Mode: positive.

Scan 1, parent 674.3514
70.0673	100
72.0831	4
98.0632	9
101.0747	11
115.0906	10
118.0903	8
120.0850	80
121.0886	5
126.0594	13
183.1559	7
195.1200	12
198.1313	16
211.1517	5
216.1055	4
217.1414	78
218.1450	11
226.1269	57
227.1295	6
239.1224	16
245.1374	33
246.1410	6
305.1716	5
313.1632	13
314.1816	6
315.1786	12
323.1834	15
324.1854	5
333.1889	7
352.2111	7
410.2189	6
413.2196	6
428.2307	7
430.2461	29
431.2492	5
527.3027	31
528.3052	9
Composition C32H48N7O9+; not identified further. Likely class: Polypeptides. This scan alone may not settle the call. Eluted at 4.2 min.
Fragment ions: 217.1414 C7H17N6O2+; 245.1374 C12H21O5+

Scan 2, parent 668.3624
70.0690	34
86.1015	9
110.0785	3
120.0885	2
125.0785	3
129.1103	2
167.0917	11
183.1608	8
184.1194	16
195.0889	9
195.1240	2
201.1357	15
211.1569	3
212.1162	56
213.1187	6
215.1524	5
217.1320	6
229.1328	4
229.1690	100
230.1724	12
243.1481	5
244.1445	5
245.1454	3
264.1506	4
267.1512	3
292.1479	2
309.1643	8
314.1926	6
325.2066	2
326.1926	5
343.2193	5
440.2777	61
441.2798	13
Ion C30H50N7O10+, likely [M+H]+ of C30H49N7O10; structure open. This scan alone may not settle the call. Eluted at 4.1 min.
Fragment ions: 183.1608 C9H19N4+; 184.1194 C7H14N5O+; 212.1162 C10H16N2O3+•; 229.1328 C14H17N2O+; 229.1690 C15H21N2+; 243.1481 C15H19N2O+; 244.1445 C14H18N3O+; 343.2193 C12H31N4O7+

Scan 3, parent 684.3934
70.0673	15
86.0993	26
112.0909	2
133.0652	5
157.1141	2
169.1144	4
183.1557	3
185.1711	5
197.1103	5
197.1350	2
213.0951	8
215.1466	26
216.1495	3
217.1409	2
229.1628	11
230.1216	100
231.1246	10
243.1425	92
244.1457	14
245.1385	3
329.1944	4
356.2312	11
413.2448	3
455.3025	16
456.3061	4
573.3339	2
Ion C31H54N7O10+, likely [M+H]+ of C31H53N7O10; structure open. Likely class: Carboxylic acids and derivatives. This scan alone may not settle the call. Eluted at 4.2 min.
Fragment ions: 133.0652 C9H9O+; 243.1425 C8H17N7O2+•

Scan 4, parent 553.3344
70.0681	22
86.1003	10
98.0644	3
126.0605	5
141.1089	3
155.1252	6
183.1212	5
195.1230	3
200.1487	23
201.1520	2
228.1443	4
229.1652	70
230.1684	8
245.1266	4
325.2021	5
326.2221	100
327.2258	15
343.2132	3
[M+H]+ of C26H44N6O7; a weak lead is CCC(C)C(NC(=O)C(N)CC(N)=O)C(=O)N1CCCC1C(=O)N1CCCC1C(=O)NC(CC(C)C)C(=O)O or something close to it. This scan alone may not settle the call. Eluted at 4.1 min.
Ranked candidates for C26H44N6O7 [M+H]+: 0.30 CCC(C)C(NC(=O)C(N)CC(N)=O)C(=O)N1CCCC1C(=O)N1CCCC1C(=O)NC(CC(C)C)C(=O)O; 0.09 CCC(C)C(NC(=O)C1CCCN1C(=O)C1CCCN1C(=O)C(NC(=O)C(N)CC(N)=O)C(C)CC)C(=O)O (in silico); 0.61 something else
Fragment ions: 228.1443 C9H18N5O2+; 229.1652 C10H21N4O2+; 325.2021 C18H29O5+; 326.2221 C20H28N3O+

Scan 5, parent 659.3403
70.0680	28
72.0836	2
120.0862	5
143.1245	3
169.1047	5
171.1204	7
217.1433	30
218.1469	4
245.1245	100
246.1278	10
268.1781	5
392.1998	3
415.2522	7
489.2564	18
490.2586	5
[M+H]+ of C32H46N6O9; a weak lead is CC(NC(=O)C(N)C(C)C)C(=O)N1CCCC1C(=O)NC(Cc1ccccc1)C(=O)N1CCCC1C(=O)NC(CCC(=O)O)C(=O)O or something close to it. Likely class: Carboxylic acids and derivatives. This scan alone may not settle the call. Eluted at 4.1 min.
Ranked candidates for C32H46N6O9 [M+H]+: 0.65 CC(NC(=O)C(N)C(C)C)C(=O)N1CCCC1C(=O)NC(Cc1ccccc1)C(=O)N1CCCC1C(=O)NC(CCC(=O)O)C(=O)O; 0.35 something else
Fragment ions: 245.1245 C9H17N4O4+

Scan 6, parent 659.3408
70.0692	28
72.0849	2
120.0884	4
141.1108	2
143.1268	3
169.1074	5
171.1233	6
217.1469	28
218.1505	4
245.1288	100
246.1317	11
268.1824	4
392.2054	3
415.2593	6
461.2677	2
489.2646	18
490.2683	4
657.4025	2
[M+H]+ of C32H46N6O9; a weak lead is CC(NC(=O)C(N)C(C)C)C(=O)N1CCCC1C(=O)NC(Cc1ccccc1)C(=O)N1CCCC1C(=O)NC(CCC(=O)O)C(=O)O or something close to it. This scan alone may not settle the call. Eluted at 4.1 min.
Ranked candidates for C32H46N6O9 [M+H]+: 0.54 CC(NC(=O)C(N)C(C)C)C(=O)N1CCCC1C(=O)NC(Cc1ccccc1)C(=O)N1CCCC1C(=O)NC(CCC(=O)O)C(=O)O; 0.46 something else
Fragment ions: 169.1074 C7H13N4O+; 171.1233 C7H15N4O+; 217.1469 C14H19NO+•; 245.1288 C14H17N2O2+

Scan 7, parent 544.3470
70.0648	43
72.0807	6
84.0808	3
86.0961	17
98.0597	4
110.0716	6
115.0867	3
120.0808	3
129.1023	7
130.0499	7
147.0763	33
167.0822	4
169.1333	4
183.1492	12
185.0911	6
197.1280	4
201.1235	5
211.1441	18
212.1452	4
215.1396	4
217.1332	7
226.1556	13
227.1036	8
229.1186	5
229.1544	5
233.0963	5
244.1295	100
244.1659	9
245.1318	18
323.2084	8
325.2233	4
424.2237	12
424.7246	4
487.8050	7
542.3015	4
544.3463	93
Fragments with one fitting formula: 147.0763 C5H11N2O3+, 130.0499 C5H8NO3+, 129.1023 C6H13N2O+, 86.0961 C5H12N+, 72.0807 C4H10N+, 70.0648 C4H8N+. Often a marker: 86.0961 (leucine or isoleucine immonium), 70.0648 (proline immonium); isomers are possible. No formula scored well. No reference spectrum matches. Eluted at 4.2 min.

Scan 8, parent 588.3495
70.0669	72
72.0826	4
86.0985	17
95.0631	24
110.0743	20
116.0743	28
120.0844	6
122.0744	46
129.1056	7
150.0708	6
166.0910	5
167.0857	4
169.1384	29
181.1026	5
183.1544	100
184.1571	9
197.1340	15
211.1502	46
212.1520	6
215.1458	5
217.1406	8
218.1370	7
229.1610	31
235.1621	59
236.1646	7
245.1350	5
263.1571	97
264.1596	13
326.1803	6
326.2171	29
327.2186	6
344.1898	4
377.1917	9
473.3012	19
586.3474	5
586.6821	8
Tentative composition C29H46N7O6+. This scan alone may not settle the call. Eluted at 4.1 min.

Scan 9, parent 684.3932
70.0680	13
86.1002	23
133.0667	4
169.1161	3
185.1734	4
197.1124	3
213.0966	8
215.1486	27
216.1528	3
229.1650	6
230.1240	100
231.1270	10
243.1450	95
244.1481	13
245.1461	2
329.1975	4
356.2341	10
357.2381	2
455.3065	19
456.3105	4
Ion C31H54N7O10+, likely [M+H]+ of C31H53N7O10; structure open. This scan alone may not settle the call. Eluted at 4.1 min.
Fragment ions: 213.0966 C7H17O7+; 229.1650 C10H21N4O2+; 230.1240 C8H16N5O3+; 243.1450 C10H19N4O3+; 455.3065 C19H43N4O8+

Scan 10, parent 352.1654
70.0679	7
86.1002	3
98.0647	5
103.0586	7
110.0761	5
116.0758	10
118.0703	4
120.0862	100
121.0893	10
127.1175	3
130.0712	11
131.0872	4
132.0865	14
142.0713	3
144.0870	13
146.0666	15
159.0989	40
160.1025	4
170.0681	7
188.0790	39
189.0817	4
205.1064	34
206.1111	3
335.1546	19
Composition C20H22N3O3+; not identified further. This scan alone may not settle the call. Much of the strong signal is not assigned to this ion. Eluted at 4.1 min.

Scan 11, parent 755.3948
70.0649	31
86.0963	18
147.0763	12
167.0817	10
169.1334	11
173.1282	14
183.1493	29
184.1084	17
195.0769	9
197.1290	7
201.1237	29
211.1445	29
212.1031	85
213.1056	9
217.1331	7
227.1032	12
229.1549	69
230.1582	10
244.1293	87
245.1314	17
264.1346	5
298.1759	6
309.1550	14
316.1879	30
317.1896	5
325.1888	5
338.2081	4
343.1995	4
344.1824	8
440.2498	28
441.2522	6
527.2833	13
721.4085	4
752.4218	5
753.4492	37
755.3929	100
Ion C33H55N8O12+, likely [M+H]+ of C33H54N8O12; structure open. This scan alone may not settle the call. Eluted at 4.2 min.
Fragment ions: 70.0649 C4H8N+; 86.0963 C5H12N+; 147.0763 C5H11N2O3+; 167.0817 C8H11N2O2+; 169.1334 C9H17N2O+; 173.1282 C8H17N2O2+; 183.1493 C10H19N2O+; 184.1084 C8H14N3O2+; 195.0769 C9H11N2O3+; 197.1290 C10H17N2O2+; 201.1237 C9H17N2O3+; 211.1445 C11H19N2O2+; 212.1031 C9H14N3O3+; 217.1331 C13H17N2O+; 229.1549 C11H21N2O3+; 264.1346 C13H18N3O3+; 755.3929 C33H55N8O12+ (precursor)

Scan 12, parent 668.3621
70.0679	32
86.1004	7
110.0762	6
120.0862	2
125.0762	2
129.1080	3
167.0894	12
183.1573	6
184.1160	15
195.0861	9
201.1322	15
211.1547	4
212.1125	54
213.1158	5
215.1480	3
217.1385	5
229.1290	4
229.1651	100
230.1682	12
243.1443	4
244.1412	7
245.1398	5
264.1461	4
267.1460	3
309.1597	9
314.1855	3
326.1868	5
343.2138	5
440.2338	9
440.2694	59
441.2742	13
Ion C30H50N7O10+, likely [M+H]+ of C30H49N7O10; structure open. This scan alone may not settle the call. Eluted at 4.1 min.
Fragment ions: 195.0861 C7H15O6+; 212.1125 C7H18NO6+; 229.1651 C10H21N4O2+; 244.1412 C9H18N5O3+; 245.1398 C13H17N4O+; 264.1461 C12H18N5O2+; 309.1597 C19H21N2O2+; 326.1868 C19H24N3O2+; 440.2338 C16H34N5O9+

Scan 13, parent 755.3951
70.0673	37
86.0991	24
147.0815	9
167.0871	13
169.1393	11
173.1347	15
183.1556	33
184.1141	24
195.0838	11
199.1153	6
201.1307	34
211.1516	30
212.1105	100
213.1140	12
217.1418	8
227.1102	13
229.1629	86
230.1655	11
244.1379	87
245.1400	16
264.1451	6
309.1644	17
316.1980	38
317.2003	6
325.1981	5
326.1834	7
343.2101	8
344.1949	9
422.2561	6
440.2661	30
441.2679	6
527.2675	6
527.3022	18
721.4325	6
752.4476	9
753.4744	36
Ion C33H55N8O12+, likely [M+H]+ of C33H54N8O12; structure open. This scan alone may not settle the call. Eluted at 4.2 min.
Fragment ions: 316.1980 C13H26N5O4+; 527.2675 C19H39N6O11+

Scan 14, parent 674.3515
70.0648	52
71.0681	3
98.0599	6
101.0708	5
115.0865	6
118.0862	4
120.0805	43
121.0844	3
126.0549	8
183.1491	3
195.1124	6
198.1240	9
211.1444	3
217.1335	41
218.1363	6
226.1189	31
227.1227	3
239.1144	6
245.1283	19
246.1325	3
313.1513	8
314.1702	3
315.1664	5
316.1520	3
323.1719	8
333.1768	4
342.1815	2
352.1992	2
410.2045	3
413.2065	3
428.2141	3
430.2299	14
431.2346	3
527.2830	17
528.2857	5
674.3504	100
Likely CC(C)C(NC(=O)C(CO)NC(=O)C(CCC(N)=O)NC(=O)C1CCCN1C(=O)C1CCCN1C(=O)C(N)Cc1ccccc1)C(=O)O or a close isomer (C32H47N7O9, [M+H]+). Likely class: Polypeptides. Eluted at 4.2 min.
Ranked candidates for C32H47N7O9 [M+H]+: 0.77 CC(C)C(NC(=O)C(CO)NC(=O)C(CCC(N)=O)NC(=O)C1CCCN1C(=O)C1CCCN1C(=O)C(N)Cc1ccccc1)C(=O)O; 0.23 something else
Fragment ions: 70.0648 C4H8N+; 98.0599 C5H8NO+; 101.0708 C4H9N2O+; 115.0865 C5H11N2O+; 118.0862 C5H12NO2+; 126.0549 C6H8NO2+; 183.1491 C10H19N2O+; 195.1124 C10H15N2O2+; 198.1240 C9H16N3O2+; 211.1444 C11H19N2O2+; 217.1335 C13H17N2O+; 226.1189 C10H16N3O3+; 239.1144 C10H15N4O3+; 245.1283 C14H17N2O2+; 313.1513 C13H21N4O5+; 314.1702 C14H24N3O5+; 316.1520 C14H18N7O2+; 323.1719 C15H23N4O4+; 333.1768 C13H25N4O6+; 342.1815 C19H24N3O3+; 413.2065 C23H29N2O5+; 428.2141 C18H30N5O7+; 430.2299 C18H32N5O7+; 674.3504 C32H48N7O9+ (precursor)

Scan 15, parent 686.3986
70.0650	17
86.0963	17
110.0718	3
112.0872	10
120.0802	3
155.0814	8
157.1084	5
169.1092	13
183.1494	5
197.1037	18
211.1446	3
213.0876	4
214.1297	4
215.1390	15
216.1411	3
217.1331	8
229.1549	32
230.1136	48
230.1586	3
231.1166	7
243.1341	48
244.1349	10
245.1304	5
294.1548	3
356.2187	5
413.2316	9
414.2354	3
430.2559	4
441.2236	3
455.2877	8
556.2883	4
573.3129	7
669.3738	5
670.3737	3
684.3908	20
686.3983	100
Ion C33H52N9O7+, likely [M+H]+ of C33H51N9O7; structure open. Eluted at 4.2 min.
Ranked candidates for C33H51N9O7 [M+H]+: 0.47 CCC(C)C(NC(=O)C1CCCN1C(=O)C(Cc1ccccc1)NC(=O)C1CCCN1C(=O)CNC(=O)C(N)CCCNC(=N)N)C(=O)O; 0.53 something else
Fragment ions: 70.0650 C4H8N+; 86.0963 C5H12N+; 110.0718 C5H8N3+; 112.0872 C5H10N3+; 155.0814 C7H11N2O2+; 157.1084 C6H13N4O+; 183.1494 C10H19N2O+; 197.1037 C8H13N4O2+; 211.1446 C11H19N2O2+; 214.1297 C8H16N5O2+; 215.1390 C10H19N2O3+; 217.1331 C13H17N2O+; 229.1549 C11H21N2O3+; 413.2316 C25H33O5+; 441.2236 C22H29N6O4+; 573.3129 C27H41N8O6+; 669.3738 C33H49N8O7+

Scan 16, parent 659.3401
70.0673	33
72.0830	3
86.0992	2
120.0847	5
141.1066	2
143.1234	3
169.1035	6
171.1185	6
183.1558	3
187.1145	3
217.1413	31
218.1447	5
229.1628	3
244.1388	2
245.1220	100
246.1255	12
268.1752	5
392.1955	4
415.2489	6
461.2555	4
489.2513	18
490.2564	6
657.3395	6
Composition C32H47N6O9+; not identified further. This scan alone may not settle the call. Eluted at 4.2 min.

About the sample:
Species: Burkholderia
Instrument: impact
Preparation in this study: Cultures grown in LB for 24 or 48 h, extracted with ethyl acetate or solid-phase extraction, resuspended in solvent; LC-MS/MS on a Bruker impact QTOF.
Extract: solid-phase extraction
Time: 24 h
Medium: LB
Study: Burkholderia trimethoprim LB
